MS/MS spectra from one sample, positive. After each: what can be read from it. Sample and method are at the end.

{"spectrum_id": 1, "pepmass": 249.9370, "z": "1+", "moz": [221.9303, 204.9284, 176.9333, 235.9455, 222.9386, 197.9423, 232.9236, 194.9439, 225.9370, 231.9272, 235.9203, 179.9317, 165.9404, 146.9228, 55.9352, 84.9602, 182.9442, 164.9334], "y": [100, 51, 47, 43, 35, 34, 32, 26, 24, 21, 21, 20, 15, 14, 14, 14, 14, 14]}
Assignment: Likely inorganic or metal-containing ion. The spectrum may be mixed. Retention time: 1.1 min. Collision energy 40.

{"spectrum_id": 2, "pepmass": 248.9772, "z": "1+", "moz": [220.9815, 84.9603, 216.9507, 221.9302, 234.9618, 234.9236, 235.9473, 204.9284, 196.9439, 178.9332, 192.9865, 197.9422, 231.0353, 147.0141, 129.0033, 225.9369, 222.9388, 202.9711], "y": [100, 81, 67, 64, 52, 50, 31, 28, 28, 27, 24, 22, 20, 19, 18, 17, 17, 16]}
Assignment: Likely inorganic or metal-containing ion. The spectrum may be mixed. Retention time: 1.1 min. Collision energy 40.

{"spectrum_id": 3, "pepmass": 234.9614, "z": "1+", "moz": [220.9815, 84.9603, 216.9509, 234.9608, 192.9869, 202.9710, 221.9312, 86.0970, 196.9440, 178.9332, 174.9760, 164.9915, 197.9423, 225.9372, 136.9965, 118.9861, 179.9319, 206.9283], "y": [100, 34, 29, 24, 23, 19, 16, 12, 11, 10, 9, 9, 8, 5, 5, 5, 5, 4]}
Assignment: Likely inorganic or metal-containing ion. The spectrum may be mixed. Retention time: 1.1 min. Collision energy 40.

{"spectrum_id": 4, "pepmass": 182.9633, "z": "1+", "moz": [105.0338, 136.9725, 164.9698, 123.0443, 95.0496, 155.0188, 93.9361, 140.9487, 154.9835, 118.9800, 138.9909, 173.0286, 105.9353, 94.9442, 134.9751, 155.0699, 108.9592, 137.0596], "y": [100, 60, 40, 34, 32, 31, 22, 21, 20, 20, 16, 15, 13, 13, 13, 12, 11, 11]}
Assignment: Unknown. The spectrum may be mixed. Retention time: 1.1 min. Collision energy 40.

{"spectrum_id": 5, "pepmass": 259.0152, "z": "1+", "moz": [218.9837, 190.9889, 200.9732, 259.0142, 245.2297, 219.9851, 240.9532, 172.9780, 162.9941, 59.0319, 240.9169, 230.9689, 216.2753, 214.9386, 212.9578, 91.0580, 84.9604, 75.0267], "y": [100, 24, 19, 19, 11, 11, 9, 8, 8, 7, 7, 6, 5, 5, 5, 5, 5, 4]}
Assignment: No annotation. The spectrum may be mixed. Retention time: 1.1 min. Collision energy 40.

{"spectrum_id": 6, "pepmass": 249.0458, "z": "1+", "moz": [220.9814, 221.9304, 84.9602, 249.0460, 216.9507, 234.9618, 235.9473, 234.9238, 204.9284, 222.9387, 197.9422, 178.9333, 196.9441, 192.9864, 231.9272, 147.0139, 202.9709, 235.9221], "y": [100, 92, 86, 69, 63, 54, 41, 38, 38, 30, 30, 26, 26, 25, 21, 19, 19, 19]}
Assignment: Likely inorganic or metal-containing ion. The spectrum may be mixed. Retention time: 1.1 min. Collision energy 40.

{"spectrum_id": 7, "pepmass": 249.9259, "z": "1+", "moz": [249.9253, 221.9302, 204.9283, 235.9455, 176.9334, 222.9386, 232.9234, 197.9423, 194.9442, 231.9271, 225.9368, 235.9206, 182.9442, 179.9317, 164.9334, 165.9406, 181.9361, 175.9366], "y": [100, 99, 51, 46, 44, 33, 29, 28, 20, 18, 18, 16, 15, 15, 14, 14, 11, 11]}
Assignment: Likely inorganic or metal-containing ion. The spectrum may be mixed. Retention time: 1.1 min. Collision energy 40.

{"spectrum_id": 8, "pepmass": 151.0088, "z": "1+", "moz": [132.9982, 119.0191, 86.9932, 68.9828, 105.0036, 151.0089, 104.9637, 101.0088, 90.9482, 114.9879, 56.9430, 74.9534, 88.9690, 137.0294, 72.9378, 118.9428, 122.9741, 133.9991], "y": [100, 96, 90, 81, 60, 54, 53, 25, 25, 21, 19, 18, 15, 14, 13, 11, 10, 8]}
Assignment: Reads as magnesium adduct ion (MgC2H7O6+). The spectrum may be mixed. Retention time: 1.1 min. Collision energy 40.

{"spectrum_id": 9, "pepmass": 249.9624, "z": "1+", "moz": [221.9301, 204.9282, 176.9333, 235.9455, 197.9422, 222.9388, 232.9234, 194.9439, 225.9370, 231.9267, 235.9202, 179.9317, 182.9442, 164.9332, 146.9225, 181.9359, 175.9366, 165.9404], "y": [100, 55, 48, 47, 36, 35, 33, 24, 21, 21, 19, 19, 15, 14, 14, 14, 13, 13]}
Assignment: Likely inorganic or metal-containing ion. The spectrum may be mixed. Retention time: 1.1 min. Collision energy 40.

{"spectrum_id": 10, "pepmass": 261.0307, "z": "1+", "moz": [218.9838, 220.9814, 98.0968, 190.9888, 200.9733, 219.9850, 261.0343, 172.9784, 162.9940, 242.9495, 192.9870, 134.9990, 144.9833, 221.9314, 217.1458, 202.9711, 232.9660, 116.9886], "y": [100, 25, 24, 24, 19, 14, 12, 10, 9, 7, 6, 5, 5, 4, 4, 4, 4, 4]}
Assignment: Likely inorganic or metal-containing ion. The spectrum may be mixed. Retention time: 1.1 min. Collision energy 40.

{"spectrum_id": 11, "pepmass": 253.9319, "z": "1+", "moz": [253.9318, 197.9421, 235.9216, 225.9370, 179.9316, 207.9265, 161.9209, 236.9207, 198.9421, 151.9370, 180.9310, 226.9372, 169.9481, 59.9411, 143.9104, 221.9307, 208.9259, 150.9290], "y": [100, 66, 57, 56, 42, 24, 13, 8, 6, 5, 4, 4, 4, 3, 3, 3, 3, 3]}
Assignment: Likely inorganic or metal-containing ion. Retention time: 1.1 min. Collision energy 40.

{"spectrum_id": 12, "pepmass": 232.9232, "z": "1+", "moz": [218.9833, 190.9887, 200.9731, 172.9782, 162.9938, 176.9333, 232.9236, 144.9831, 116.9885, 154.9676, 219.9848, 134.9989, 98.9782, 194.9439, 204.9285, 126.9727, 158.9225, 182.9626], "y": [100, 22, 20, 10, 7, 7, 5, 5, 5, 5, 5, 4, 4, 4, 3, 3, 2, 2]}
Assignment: Likely inorganic or metal-containing ion. The spectrum may be mixed. Retention time: 1.1 min. Collision energy 40.

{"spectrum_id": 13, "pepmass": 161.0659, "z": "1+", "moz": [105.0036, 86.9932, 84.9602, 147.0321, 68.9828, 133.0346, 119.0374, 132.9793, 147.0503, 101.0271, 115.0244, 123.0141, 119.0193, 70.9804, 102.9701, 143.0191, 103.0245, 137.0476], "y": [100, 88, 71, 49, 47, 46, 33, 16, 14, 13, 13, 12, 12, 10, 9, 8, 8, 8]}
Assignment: Reads as magnesium adduct ion (MgC5H13O4+). The spectrum may be mixed. Retention time: 1.1 min. Collision energy 40.

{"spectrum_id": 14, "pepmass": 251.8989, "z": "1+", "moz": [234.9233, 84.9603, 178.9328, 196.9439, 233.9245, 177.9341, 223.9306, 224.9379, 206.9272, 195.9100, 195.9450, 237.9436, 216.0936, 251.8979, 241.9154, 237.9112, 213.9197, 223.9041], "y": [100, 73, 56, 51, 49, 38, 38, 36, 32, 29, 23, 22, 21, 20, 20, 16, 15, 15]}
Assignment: Likely inorganic or metal-containing ion. The spectrum may be mixed. Retention time: 1.1 min. Collision energy 40.

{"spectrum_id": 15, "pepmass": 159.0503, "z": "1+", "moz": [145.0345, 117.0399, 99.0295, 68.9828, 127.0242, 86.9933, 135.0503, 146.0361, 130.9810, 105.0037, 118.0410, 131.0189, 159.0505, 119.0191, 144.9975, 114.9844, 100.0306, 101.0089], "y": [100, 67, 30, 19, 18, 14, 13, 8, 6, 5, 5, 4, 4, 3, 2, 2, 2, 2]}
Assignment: Reads as magnesium adduct ion (MgC5H11O4+). Retention time: 1.1 min. Collision energy 40.

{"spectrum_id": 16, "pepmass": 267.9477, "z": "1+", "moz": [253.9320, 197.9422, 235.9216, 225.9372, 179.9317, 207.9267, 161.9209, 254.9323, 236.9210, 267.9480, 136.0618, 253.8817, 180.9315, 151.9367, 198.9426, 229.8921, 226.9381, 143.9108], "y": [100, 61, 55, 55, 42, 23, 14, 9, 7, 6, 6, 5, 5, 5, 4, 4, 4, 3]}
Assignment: Likely inorganic or metal-containing ion. Retention time: 1.1 min. Collision energy 40.

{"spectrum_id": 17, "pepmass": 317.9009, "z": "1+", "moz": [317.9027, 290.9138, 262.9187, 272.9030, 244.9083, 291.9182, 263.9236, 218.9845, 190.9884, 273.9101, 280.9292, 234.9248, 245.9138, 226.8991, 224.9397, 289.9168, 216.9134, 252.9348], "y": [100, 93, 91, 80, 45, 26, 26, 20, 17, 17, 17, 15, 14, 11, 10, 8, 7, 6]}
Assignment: Likely inorganic or metal-containing ion. Retention time: 1.1 min. Collision energy 40.

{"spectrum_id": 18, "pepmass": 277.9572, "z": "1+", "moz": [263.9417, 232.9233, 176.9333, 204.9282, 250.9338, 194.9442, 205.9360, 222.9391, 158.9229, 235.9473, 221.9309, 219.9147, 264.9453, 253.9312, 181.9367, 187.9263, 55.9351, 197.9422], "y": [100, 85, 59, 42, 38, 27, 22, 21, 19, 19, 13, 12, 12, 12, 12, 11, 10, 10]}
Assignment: Likely inorganic or metal-containing ion. Retention time: 1.1 min. Collision energy 40.

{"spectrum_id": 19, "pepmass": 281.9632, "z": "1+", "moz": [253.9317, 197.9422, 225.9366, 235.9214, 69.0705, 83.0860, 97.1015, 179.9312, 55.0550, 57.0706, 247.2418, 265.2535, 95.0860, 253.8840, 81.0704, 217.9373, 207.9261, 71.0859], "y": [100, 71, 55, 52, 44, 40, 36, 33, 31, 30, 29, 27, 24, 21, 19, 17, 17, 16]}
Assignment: Losses from the precursor: C2H4 to 253.9317, C2H6O to 235.9214. By mass alone: 81.0704 C6H9+, 71.0859 C5H11+, 69.0705 C5H9+, 57.0706 C4H9+, 55.0550 C4H7+. The spectrum may be mixed. Retention time: 1.1 min. Collision energy 40.

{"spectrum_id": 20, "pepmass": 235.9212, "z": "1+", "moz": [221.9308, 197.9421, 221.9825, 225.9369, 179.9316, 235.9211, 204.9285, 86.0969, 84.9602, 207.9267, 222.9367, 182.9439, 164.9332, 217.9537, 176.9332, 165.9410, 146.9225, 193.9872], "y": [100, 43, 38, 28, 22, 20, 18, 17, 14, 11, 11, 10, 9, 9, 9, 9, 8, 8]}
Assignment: Likely inorganic or metal-containing ion. The spectrum may be mixed. Retention time: 1.1 min. Collision energy 40.

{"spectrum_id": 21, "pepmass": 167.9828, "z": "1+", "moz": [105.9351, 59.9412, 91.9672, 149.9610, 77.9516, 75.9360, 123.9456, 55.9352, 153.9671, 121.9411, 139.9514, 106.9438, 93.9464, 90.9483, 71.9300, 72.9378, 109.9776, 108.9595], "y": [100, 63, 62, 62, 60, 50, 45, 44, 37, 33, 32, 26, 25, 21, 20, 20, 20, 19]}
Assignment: Likely inorganic or metal-containing ion. Retention time: 1.1 min. Collision energy 40.

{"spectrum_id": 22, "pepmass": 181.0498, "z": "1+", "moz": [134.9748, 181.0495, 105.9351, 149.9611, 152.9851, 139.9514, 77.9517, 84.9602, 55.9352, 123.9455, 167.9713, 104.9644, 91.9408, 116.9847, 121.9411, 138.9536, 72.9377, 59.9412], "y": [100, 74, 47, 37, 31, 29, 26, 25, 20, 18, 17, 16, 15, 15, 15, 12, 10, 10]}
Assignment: Composition C9H9O4+; not identified further. Possibly formed in the source. Some main peaks are unassigned, so the spectrum may be mixed. The spectrum may be mixed. Retention time: 1.1 min. Collision energy 40.

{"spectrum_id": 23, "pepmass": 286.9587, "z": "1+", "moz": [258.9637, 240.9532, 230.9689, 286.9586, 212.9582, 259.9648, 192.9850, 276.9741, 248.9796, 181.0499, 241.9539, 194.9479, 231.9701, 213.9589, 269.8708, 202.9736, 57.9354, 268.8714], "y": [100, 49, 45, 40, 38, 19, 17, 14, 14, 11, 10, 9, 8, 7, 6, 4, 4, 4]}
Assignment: Likely inorganic or metal-containing ion. Retention time: 1.1 min. Collision energy 40.

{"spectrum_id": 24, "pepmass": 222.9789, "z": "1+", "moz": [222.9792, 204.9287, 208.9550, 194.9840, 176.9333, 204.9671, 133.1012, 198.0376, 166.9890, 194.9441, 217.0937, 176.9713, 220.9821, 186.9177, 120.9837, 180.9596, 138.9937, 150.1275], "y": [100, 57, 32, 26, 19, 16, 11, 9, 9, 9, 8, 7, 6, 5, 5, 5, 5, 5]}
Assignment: Likely inorganic or metal-containing ion. The spectrum may be mixed. Retention time: 1.1 min. Collision energy 40.

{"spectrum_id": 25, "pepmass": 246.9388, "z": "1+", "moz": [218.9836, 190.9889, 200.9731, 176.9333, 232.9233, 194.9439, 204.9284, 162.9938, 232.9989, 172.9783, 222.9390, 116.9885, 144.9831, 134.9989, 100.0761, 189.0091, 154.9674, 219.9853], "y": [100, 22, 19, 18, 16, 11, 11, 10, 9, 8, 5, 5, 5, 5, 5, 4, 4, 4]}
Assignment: Likely inorganic or metal-containing ion. The spectrum may be mixed. Retention time: 1.1 min. Collision energy 40.

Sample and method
Species: Triticum aestivum
Instrument: Thermo Q Exactive HF-X Orbitrap
Extract: 80% methanol
Material: grain
Strain: Zhengmai 7698
Method: positive polarity, C18
Sample: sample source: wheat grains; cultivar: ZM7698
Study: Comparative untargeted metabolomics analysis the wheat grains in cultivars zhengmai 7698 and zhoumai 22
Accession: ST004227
